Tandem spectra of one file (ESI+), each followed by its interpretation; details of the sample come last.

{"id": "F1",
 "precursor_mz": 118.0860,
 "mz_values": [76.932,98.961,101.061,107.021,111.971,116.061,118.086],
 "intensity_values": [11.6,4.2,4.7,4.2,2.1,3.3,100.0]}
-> Tentative composition C5H12NO2+. Retention 564 s.

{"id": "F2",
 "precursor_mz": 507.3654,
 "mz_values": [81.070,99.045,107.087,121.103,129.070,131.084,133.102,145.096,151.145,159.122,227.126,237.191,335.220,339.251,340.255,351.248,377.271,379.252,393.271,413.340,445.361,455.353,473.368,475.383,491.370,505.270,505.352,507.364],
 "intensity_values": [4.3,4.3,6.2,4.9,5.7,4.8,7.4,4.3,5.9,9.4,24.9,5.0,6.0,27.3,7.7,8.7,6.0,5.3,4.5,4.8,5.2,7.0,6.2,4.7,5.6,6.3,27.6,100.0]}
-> Tentative composition C28H52NaO6+. Retention 565 s.

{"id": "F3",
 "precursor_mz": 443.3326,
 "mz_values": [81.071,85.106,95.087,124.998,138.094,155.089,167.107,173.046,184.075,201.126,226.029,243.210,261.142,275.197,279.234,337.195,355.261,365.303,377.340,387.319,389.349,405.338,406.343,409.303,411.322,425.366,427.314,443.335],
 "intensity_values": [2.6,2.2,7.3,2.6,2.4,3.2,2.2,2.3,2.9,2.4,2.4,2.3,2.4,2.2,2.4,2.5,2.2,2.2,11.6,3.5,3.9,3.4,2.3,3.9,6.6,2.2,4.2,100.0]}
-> Fragments with one fitting formula: 167.107 C10H15O2+. No confident formula. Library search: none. Retention 565 s.

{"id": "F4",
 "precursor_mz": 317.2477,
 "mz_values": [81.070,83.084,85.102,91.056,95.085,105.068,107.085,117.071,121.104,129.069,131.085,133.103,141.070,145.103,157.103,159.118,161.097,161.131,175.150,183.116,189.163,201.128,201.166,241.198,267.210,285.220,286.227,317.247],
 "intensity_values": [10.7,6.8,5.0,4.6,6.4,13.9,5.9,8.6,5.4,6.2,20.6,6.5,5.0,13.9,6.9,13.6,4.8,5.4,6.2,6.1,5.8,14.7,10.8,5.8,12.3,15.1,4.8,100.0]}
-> Composition C21H33O2+; not identified further. A better scan would help confirm this. Retention 565 s.

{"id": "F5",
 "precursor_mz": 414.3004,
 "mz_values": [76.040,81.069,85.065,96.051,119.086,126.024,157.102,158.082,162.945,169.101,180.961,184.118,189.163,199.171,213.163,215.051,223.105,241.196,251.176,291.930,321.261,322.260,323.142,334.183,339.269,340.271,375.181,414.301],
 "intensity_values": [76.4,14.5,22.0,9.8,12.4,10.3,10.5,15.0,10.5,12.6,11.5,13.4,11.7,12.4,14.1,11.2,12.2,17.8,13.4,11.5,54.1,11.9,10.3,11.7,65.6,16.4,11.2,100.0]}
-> Composition C26H40NO3+; not identified further. Retention 566 s.

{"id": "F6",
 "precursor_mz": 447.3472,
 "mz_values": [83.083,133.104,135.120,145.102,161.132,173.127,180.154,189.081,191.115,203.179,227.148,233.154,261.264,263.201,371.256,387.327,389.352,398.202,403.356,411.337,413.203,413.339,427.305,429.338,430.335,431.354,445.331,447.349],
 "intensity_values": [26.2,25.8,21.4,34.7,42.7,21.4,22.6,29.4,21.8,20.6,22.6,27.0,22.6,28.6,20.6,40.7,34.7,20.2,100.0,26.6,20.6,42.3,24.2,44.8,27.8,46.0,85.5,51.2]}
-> Composition C28H47O4+; not identified further. Retention 567 s.

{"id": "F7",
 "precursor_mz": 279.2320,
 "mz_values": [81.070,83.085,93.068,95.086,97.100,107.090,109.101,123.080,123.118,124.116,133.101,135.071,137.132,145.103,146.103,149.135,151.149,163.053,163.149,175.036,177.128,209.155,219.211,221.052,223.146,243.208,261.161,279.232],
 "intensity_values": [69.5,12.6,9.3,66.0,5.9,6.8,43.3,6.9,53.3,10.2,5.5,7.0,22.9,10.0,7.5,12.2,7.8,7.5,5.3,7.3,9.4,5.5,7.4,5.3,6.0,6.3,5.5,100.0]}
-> Probably FA 18:3, C18H30O2, as [M+H]+. Confidence 0.79. Retention 568 s.
Assigned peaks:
- m/z 279.232 precursor
- m/z 219.211 C16H27+ (C2H4O2 lost)
- m/z 177.128 C12H17O+ (C6H14O lost)
- m/z 163.149 C12H19+ (C6H12O2 lost)
- m/z 151.149 C11H19+ (C7H12O2 lost)
- m/z 137.132 C10H17+ (C8H14O2 lost)
- m/z 133.101 C10H13+ (C8H18O2 lost)
- m/z 123.118 C9H15+ (C9H16O2 lost)
- m/z 123.080 C8H11O+ (C10H20O lost)
- m/z 109.101 C8H13+ (C10H18O2 lost)
- m/z 95.086 C7H11+ (C11H20O2 lost)
- m/z 83.085 C6H11+ (C12H20O2 lost)
- m/z 81.070 C6H9+ (C12H22O2 lost)

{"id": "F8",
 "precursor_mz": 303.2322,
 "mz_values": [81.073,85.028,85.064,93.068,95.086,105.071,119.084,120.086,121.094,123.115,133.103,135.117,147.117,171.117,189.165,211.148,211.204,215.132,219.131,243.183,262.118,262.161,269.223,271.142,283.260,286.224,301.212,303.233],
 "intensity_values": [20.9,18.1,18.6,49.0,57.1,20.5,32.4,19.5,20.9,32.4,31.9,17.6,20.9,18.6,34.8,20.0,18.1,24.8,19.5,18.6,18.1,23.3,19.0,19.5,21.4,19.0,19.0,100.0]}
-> Composition C20H31O2+; not identified further. Much of the strong signal is not assigned to this ion. Retention 568 s.

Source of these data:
Sample origin: Homo sapiens
Acquired on: maXis 4G
Preparation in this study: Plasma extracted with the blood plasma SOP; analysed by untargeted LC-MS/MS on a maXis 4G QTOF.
Clinical group: healthy
Material: blood plasma
Study: Nobel twin study blood plasma
